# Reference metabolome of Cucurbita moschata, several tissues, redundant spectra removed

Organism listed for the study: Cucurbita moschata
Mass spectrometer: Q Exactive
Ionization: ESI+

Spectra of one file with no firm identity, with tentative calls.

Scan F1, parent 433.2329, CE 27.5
70.0659 4 C4H8N+
79.0550 4 C6H7+
81.0342 6 C5H5O+
81.0706 4 C6H9+
85.0292 6 C4H5O2+
91.0549 5 C7H7+
107.0495 11 C7H7O+
118.0654 11 C8H8N+
121.1015 5 C9H13+
130.0654 10 C9H8N+
132.0808 11 C9H10N+
143.0731 7
144.0805 10 C10H10N+
146.0601 25 C9H8NO+
154.0651 22 C11H8N+
156.0809 18 C11H10N+
158.0965 100 C11H12N+
168.0808 62 C12H10N+
170.0964 8 C12H12N+
188.0708 30 C11H10NO2+
194.1176 19 C11H16NO2+
205.0978 4 C11H13N2O2+
212.1279 21 C11H18NO3+
214.0863 35 C13H12NO2+
258.1338 17 C12H20NO5+
267.0898 4
285.1001 9
415.2231 21 C23H31N2O5+
Annotation?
Likely formula C23H32N2O6 ([M+H]+, ion C23H33N2O6+).

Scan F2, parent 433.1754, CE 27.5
107.0494 100 C7H7O+
130.0651 31 C9H8N+
132.0444 8 C8H6NO+
157.0760 17 C10H9N2+
158.0600 23 C10H8NO+
175.0866 40 C10H11N2O+
188.0707 5 C11H10NO2+
203.0813 26 C11H11N2O2+
221.0919 52 C11H13N2O3+
236.1070 4 C16H14NO+
327.1336 16
Annotation?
Likely formula C25H24N2O5 ([M+H]+, ion C25H25N2O5+).

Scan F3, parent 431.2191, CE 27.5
55.0551 10 C4H7+
57.0343 14 C3H5O+
67.0551 28 C5H7+
69.0706 10 C5H9+
79.0550 30 C6H7+
81.0705 29 C6H9+
91.0547 46 C7H7+
93.0704 38 C7H9+
95.0861 20 C7H11+
98.9846 100 H4O4P+
105.0704 54 C8H9+
107.0860 26 C8H11+
117.0701 13 C9H9+
119.0858 52 C9H11+
121.1017 18 C9H13+
129.0701 11 C10H9+
131.0860 21 C10H11+
133.1013 46 C10H13+
135.1171 20 C10H15+
145.1017 17 C11H13+
147.1170 34 C11H15+
149.1324 13 C11H17+
157.1011 10 C12H13+
159.1170 15 C12H15+
161.1325 48 C12H17+
171.1165 14 C13H15+
173.0206 21 C3H10O6P+
173.1327 20 C13H17+
175.1488 33 C13H19+
185.1322 9 C14H17+
199.1482 9 C15H19+
231.2104 13 C17H27+
241.1950 54 C18H25+
259.2059 80 C18H27O+
315.2318 8
333.2426 89 C21H33O3+
Identity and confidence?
Likely the lipid LPA 18:4 (C21H35O7P, [M+H]+).

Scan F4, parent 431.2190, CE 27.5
55.0550 7 C4H7+
67.0550 18 C5H7+
79.0549 23 C6H7+
81.0705 22 C6H9+
91.0547 35 C7H7+
93.0704 26 C7H9+
95.0861 19 C7H11+
98.9846 100 H4O4P+
105.0703 38 C8H9+
107.0858 15 C8H11+
117.0700 9 C9H9+
119.0857 36 C9H11+
121.1015 11 C9H13+
129.0701 7 C10H9+
131.0857 18 C10H11+
133.1013 26 C10H13+
135.1170 14 C10H15+
143.0856 9 C11H11+
145.1012 12 C11H13+
147.1169 30 C11H15+
149.1326 9 C11H17+
155.0103 9 C3H8O5P+
157.1010 9 C12H13+
159.1168 14 C12H15+
161.1325 35 C12H17+
171.1168 11 C13H15+
173.0208 18 C3H10O6P+
173.1328 11 C13H17+
175.1483 25 C13H19+
185.1328 12 C14H17+
199.1476 7
231.2108 9 C17H27+
241.1950 42 C18H25+
259.2056 61 C18H27O+
333.2423 44 C21H33O3+
413.2063 8
Best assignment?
Likely the lipid LPA 18:4 (C21H35O7P, [M+H]+).

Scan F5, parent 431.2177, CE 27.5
55.0551 18 C4H7+
56.9656 11
57.0343 9 C3H5O+
67.0550 24 C5H7+
69.0705 9 C5H9+
70.0658 11 C4H8N+
79.0548 24 C6H7+
81.0341 41 C5H5O+
81.0705 22 C6H9+
83.0498 9 C5H7O+
83.0862 20 C6H11+
85.0288 11 C4H5O2+
91.0546 21 C7H7+
93.0704 21 C7H9+
95.0497 20 C6H7O+
95.0860 10 C7H11+
105.0701 13 C8H9+
107.0495 35 C7H7O+
119.0860 14 C9H11+
121.0649 22 C8H9O+
130.0651 48 C9H8N+
131.0856 10 C10H11+
132.0440 15 C8H6NO+
147.1164 12 C11H15+
157.0762 42 C10H9N2+
157.1014 10 C12H13+
158.0602 33 C10H8NO+
175.0866 57 C10H11N2O+
193.1222 29 C12H17O2+
203.0815 100 C11H11N2O2+
211.1329 60 C12H19O3+
221.0917 41 C11H13N2O3+
367.2007 9
387.2724 26
413.2070 23 C23H29N2O5+
431.2135 24
Annotation?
Best ion formula, uncertain: C23H31N2O6+.

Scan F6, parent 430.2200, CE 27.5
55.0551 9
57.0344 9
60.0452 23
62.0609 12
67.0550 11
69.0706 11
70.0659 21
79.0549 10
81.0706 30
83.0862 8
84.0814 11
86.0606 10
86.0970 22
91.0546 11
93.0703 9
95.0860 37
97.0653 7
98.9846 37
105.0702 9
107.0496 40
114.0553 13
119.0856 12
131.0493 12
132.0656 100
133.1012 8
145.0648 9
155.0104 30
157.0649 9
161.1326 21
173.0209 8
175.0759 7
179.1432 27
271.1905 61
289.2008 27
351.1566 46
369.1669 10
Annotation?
Mass differences fit C2H8NO4P to 289.2008. Low-mass fragments fit 161.1326 C12H17+, 157.0649 C11H9O+, 145.0648 C10H9O+, 133.1012 C10H13+, 132.0656 C5H10NO3+, 119.0856 C9H11+, 114.0553 C5H8NO2+, 107.0496 C7H7O+, 105.0702 C8H9+, 97.0653 C6H9O+, 95.0860 C7H11+, 93.0703 C7H9+, 91.0546 C7H7+, 86.0970 C5H12N+, 86.0606 C4H8NO+, 84.0814 C5H10N+, 83.0862 C6H11+, 81.0706 C6H9+, 79.0549 C6H7+. Possible markers: 86.0970 (leucine or isoleucine immonium). Tentative formulas, best first: C22H33NNaO6+, score 0.14.

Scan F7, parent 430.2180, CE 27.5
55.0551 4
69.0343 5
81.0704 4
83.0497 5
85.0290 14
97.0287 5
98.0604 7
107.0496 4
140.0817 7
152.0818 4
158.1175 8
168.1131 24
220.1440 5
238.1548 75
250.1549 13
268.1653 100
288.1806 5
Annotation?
Mass differences fit C6H10O5 to 268.1653, C6H12O6 to 250.1549. Low-mass fragments fit 168.1131 C8H14N3O+, 158.1175 C8H16NO2+, 140.0817 C6H10N3O+, 98.0604 C5H8NO+, 85.0290 C4H5O2+.

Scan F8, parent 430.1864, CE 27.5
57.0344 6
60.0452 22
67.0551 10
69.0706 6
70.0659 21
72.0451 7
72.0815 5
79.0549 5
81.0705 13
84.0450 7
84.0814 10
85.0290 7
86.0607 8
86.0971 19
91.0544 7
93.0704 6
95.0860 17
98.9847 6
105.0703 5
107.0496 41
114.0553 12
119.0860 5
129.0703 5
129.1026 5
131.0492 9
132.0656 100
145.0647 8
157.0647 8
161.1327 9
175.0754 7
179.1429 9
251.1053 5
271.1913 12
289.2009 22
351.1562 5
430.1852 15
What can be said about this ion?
Low-mass fragments fit 161.1327 C12H17+, 157.0647 C11H9O+, 145.0647 C10H9O+, 132.0656 C5H10NO3+, 131.0492 C9H7O+, 129.1026 C6H13N2O+, 114.0553 C5H8NO2+, 107.0496 C7H7O+, 105.0703 C8H9+, 95.0860 C7H11+, 93.0704 C7H9+, 91.0544 C7H7+, 86.0971 C5H12N+, 86.0607 C4H8NO+, 85.0290 C4H5O2+, 84.0814 C5H10N+, 84.0450 C4H6NO+, 81.0705 C6H9+, 79.0549 C6H7+, 72.0451 C3H6NO+. Possible markers: 86.0971 (leucine or isoleucine immonium).
